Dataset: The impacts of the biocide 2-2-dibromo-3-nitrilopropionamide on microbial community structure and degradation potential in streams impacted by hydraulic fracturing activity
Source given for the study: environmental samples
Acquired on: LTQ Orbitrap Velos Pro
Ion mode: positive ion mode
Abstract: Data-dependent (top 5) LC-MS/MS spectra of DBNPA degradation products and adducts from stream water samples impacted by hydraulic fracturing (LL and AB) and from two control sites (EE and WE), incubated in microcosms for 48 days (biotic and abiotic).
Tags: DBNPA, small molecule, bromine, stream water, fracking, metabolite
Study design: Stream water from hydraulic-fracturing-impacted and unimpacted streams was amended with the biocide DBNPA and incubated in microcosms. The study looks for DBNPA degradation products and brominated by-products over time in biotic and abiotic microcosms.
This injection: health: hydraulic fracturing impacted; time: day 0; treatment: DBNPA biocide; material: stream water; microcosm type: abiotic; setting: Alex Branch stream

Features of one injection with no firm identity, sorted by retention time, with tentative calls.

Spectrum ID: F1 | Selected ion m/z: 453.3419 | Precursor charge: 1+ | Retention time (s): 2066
209.1653 → 0.11 (C12H21N2O+);
226.1918 → 0.06 (C12H24N3O+);
336.2288 → 0.13 (C18H30N3O3+ (C6H15NO lost));
355.2429 → 0.05;
356.2454 → 0.09;
435.3338 → 1.00 (C24H43N4O3+ (H2O lost));
453.3443 → 0.51 (C24H45N4O4+ precursor)
Call: [M+H]+ of C24H44N4O4; best candidate, uncertain: O=C1CCCCC(=O)NCCCCCCNC(=O)CCCCC(=O)NCCCCCCN1. Class: Lactams.
Structure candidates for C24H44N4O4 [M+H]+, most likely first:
- O=C1CCCCC(=O)NCCCCCCNC(=O)CCCCC(=O)NCCCCCCN1 63%
- O=C1CCCCCNC(=O)CCCCCNC(=O)CCCCCNC(=O)CCCCCN1 8%
- other 29%

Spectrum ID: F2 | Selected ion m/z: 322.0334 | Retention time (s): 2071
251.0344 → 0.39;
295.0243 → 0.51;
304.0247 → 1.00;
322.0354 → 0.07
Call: Losses from the precursor: H2O to 304.0247, HCN to 295.0243. Tentative formulas, best first: C9H12N3O8S+ (score 0.61, explains 93%). The first would be C9H11N3O8S as [M+H]+. Assuming C9H12N3O8S+: fragments: 304.0247 C9H10N3O7S+, 295.0243 C8H11N2O8S+, 251.0344 C7H11N2O6S+.

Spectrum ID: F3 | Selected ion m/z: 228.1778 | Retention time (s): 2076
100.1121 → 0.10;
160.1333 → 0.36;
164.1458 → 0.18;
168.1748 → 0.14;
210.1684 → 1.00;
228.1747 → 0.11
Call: Losses from the precursor: H2O to 210.1684.

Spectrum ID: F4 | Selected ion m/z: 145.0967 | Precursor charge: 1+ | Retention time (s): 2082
91.9554 → 0.05;
100.1121 → 0.08;
102.9848 → 0.14;
103.0754 → 0.07 (C5H11O2+ (CH2N2 lost));
103.9558 → 0.09;
104.0087 → 0.12;
105.9348 → 0.27;
117.0699 → 0.17;
117.9348 → 0.06;
120.0236 → 0.16;
128.0706 → 1.00 (C6H10NO2+ (NH3 lost));
128.1068 → 0.04
Call: C6H13N2O2+; most likely C6H12N2O2 as [M+H]+. No structure assigned.
Structure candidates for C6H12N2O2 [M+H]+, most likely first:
- Adipamide, NC(=O)CCCCC(N)=O 15%
- 3-methylpentanediamide, CC(CC(N)=O)CC(N)=O 3%
- other 82%

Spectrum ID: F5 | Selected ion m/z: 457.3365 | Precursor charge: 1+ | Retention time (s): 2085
244.2025 → 0.19 (C12H26N3O2+);
330.2759 → 0.17 (C17H36N3O3+ (C6H9NO2 lost));
336.2288 → 0.06;
337.2128 → 0.17;
354.2395 → 0.28 (C18H32N3O4+ (C5H13NO lost));
422.3024 → 0.46 (C23H40N3O4+ (H2O + NH3 lost));
439.3289 → 0.30 (C23H43N4O4+ (H2O lost));
440.3126 → 1.00 (C23H42N3O5+ (NH3 lost));
457.3393 → 0.27 (C23H45N4O5+ precursor)
Call: C23H45N4O5+; most likely C23H44N4O5 as [M+H]+. No structure assigned.

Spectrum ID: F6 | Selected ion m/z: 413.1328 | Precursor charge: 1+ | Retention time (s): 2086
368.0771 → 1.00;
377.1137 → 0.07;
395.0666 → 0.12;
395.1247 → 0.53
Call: Losses from the precursor: H2O to 395.1247, C2H7N to 368.0771. Tentative formulas, best first: C16H26N2NaO7S+ (score 0.16, explains 64%).

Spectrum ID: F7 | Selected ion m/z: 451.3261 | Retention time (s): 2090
336.2289 → 0.05 (C18H30N3O3+ (C6H13NO lost));
337.2129 → 0.17 (C18H29N2O4+ (C6H14N2 lost));
354.2393 → 1.00 (C18H32N3O4+ (C6H11N lost));
355.2428 → 0.04
Call: Ion formula probably C24H43N4O4+.
Structure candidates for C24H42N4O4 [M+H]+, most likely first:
- O=C1CCCCC(=O)NCCCCCCNC(=O)CCCCC(=O)NCCCCC=CN1 (in silico) 11%
- other 89%

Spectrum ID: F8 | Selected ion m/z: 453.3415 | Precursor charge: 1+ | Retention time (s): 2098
209.1654 → 0.12 (C12H21N2O+);
226.1919 → 0.06 (C12H24N3O+);
336.2289 → 0.14 (C18H30N3O3+ (C6H15NO lost));
435.3340 → 1.00 (C24H43N4O3+ (H2O lost));
453.3445 → 0.45 (C24H45N4O4+ precursor)
Call: [M+H]+ of C24H44N4O4; best candidate, uncertain: O=C1CCCCC(=O)NCCCCCCNC(=O)CCCCC(=O)NCCCCCCN1. Class: Lactams.
Structure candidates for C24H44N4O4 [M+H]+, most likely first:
- O=C1CCCCC(=O)NCCCCCCNC(=O)CCCCC(=O)NCCCCCCN1 65%
- O=C1CCCCCNC(=O)CCCCCNC(=O)CCCCCNC(=O)CCCCCN1 8%
- other 27%

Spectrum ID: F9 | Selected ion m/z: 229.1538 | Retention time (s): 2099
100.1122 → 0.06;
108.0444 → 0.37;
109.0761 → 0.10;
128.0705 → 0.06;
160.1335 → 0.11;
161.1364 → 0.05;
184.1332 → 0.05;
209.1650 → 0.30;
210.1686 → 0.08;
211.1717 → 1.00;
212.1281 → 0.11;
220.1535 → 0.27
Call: Losses from the precursor: NH3 to 212.1281.

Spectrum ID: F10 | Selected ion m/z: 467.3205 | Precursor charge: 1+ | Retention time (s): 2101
209.1654 → 0.06 (C12H21N2O+);
210.1494 → 0.27 (C12H20NO2+);
224.1287 → 0.10 (C12H18NO3+);
227.1760 → 0.10 (C12H23N2O2+);
228.1599 → 0.04 (C12H22NO3+);
244.2026 → 0.17 (C12H26N3O2+);
256.2025 → 0.05 (C13H26N3O2+);
322.2497 → 0.05 (C18H32N3O2+ (C6H11NO3 lost));
323.2337 → 0.06 (C18H31N2O3+ (C6H12N2O2 lost));
336.2289 → 0.32 (C18H30N3O3+ (C6H13NO2 lost));
337.2128 → 0.93 (C18H29N2O4+ (C6H14N2O lost));
340.2601 → 0.12 (C18H34N3O3+ (C6H9NO2 lost));
354.2394 → 1.00 (C18H32N3O4+ (C6H11NO lost));
355.2235 → 0.08 (C18H31N2O5+ (C6H12N2 lost));
432.2865 → 0.05 (C24H38N3O4+ (H2O + NH3 lost));
449.3132 → 0.57 (C24H41N4O4+ (H2O lost));
450.2974 → 0.54 (C24H40N3O5+ (NH3 lost));
467.3238 → 0.77 (C24H43N4O5+ precursor)
Call: C24H43N4O5+; most likely C24H42N4O5 as [M+H]+. No structure assigned.

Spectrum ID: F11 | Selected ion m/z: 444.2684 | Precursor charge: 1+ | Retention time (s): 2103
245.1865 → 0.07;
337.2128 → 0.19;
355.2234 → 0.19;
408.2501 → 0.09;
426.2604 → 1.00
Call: Losses from the precursor: H2O to 426.2604. Tentative formulas, best first: C21H38N3O7+ (score 0.52, explains 100%). The first would be C21H37N3O7 as [M+H]+. Assuming C21H38N3O7+: peaks explained: 426.2604 C21H36N3O6+, 408.2501 C21H34N3O5+, 355.2234 C18H31N2O5+, 337.2128 C18H29N2O4+, 245.1865 C12H25N2O3+.

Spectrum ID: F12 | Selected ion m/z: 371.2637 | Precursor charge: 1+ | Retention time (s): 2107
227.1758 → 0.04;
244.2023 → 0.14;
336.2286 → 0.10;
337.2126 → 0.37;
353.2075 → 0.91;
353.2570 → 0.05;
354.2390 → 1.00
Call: C18H35N4O4+; most likely C18H34N4O4 as [M+H]+. No structure assigned. Some main peaks are unassigned, so the spectrum may be mixed.

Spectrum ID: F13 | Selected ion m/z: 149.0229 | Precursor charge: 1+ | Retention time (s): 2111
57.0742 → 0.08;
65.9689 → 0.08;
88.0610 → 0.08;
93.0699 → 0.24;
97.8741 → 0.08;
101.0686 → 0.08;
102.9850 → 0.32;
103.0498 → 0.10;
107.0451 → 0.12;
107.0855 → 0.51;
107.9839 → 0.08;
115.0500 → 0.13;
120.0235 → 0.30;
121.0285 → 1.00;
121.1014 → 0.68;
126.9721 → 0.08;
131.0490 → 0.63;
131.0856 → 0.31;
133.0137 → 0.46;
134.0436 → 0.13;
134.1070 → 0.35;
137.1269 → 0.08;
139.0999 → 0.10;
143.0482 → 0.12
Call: Ion formula probably C8H5O3+. Some main peaks are unassigned, so the spectrum may be mixed.

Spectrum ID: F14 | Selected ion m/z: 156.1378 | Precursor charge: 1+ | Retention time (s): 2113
57.0699 → 0.11 (C4H9+ (C5H9NO lost));
64.9267 → 0.02;
71.0854 → 0.06 (C5H11+ (C4H7NO lost));
81.8742 → 0.02;
86.0600 → 0.37 (C4H8NO+ (C5H10 lost));
95.0089 → 0.02;
100.0757 → 0.11 (C5H10NO+ (C4H8 lost));
100.8820 → 0.02;
102.9847 → 0.04;
110.0681 → 0.03;
110.0964 → 0.02 (C7H12N+ (C2H6O lost));
110.8657 → 0.02;
111.0442 → 0.02;
111.9844 → 0.05;
112.0758 → 0.04 (C6H10NO+ (C3H8 lost));
114.0661 → 0.05;
120.0236 → 0.05;
127.0750 → 0.03;
128.1070 → 0.14 (C7H14NO+ (C2H4 lost));
129.0476 → 0.02;
132.1096 → 0.08;
138.0662 → 0.09;
138.0917 → 0.09;
138.1350 → 0.02;
141.1149 → 0.03;
143.0736 → 0.02;
146.1070 → 0.09;
156.1383 → 1.00 (C9H18NO+ precursor)
Call: C9H18NO+; most likely C9H17NO as [M+H]+. No structure assigned.
Structure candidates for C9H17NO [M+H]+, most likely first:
- 1-pentylpyrrolidin-2-one, CCCCCN1CCCC1=O 12%
- CCCCCCC(=O)N1CC1 (in silico) 5%
- other 83%

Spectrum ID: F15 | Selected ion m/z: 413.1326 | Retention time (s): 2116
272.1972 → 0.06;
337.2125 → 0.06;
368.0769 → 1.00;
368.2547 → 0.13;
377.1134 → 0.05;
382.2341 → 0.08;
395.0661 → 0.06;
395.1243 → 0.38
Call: Losses from the precursor: H2O to 395.1243, C2H7N to 368.0769. Tentative formulas, best first: C21H21N2O7+ (score 0.41, explains 49%).

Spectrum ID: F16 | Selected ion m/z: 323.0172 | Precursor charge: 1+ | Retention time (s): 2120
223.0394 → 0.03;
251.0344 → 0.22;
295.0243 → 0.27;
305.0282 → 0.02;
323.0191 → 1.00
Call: Tentative formulas, best first: C9H11N2O9S+ (score 0.22, explains 90%); C11H8N4O6P+ (score 0.11, explains 90%).

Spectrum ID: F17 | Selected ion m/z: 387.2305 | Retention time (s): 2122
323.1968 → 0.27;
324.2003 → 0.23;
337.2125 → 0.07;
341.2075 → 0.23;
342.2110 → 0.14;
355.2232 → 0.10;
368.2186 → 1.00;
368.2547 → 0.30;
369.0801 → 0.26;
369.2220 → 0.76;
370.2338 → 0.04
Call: Losses from the precursor: H2O to 369.2220, CH3NO to 342.2110.

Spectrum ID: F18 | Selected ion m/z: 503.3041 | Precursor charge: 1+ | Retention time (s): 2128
133.0861 → 0.12 (C6H13O3+);
175.0968 → 0.07 (C8H15O4+);
177.1124 → 0.51 (C8H17O4+);
221.1386 → 0.31 (C10H21O5+);
223.1541 → 0.07 (C10H23O5+);
239.1494 → 0.07 (C10H23O6+);
265.1649 → 0.36 (C12H25O6+);
267.1805 → 0.05 (C12H27O6+);
281.0515 → 0.13;
283.1756 → 0.14 (C12H27O7+);
309.1913 → 0.45 (C14H29O7+ (C8H18O5 lost));
327.2018 → 0.16 (C14H31O8+ (C8H16O4 lost));
353.2175 → 0.27 (C16H33O8+ (C6H14O4 lost));
371.2282 → 0.26 (C16H35O9+ (C6H12O3 lost));
397.2437 → 0.24 (C18H37O9+ (C4H10O3 lost));
413.0771 → 0.05;
415.0375 → 0.09;
415.2543 → 0.72 (C18H39O10+ (C4H8O2 lost));
441.2702 → 0.08 (C20H41O10+ (C2H6O2 lost));
458.1352 → 0.38;
459.2807 → 1.00 (C20H43O11+ (C2H4O lost));
484.2967 → 0.11;
484.3253 → 0.09;
485.3031 → 0.29
Call: [M+H]+ of C22H46O12; probably undecaethylene glycol, OCCOCCOCCOCCOCCOCCOCCOCCOCCOCCOCCO or a near isomer. Class: Organooxygen compounds.
Structure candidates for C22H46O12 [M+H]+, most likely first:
- undecaethylene glycol, OCCOCCOCCOCCOCCOCCOCCOCCOCCOCCOCCO 20%
- other 80%

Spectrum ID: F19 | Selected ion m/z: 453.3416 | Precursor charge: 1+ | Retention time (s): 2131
209.1655 → 0.17 (C12H21N2O+);
210.1495 → 0.05 (C12H20NO2+);
226.1920 → 0.08 (C12H24N3O+);
336.2291 → 0.17 (C18H30N3O3+ (C6H15NO lost));
435.3344 → 1.00 (C24H43N4O3+ (H2O lost));
436.3378 → 0.25;
453.3447 → 0.67 (C24H45N4O4+ precursor)
Call: [M+H]+ of C24H44N4O4; best candidate, uncertain: O=C1CCCCC(=O)NCCCCCCNC(=O)CCCCC(=O)NCCCCCCN1. Class: Lactams.
Structure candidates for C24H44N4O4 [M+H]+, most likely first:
- O=C1CCCCC(=O)NCCCCCCNC(=O)CCCCC(=O)NCCCCCCN1 65%
- O=C1CCCCCNC(=O)CCCCCNC(=O)CCCCCNC(=O)CCCCCN1 8%
- other 27%
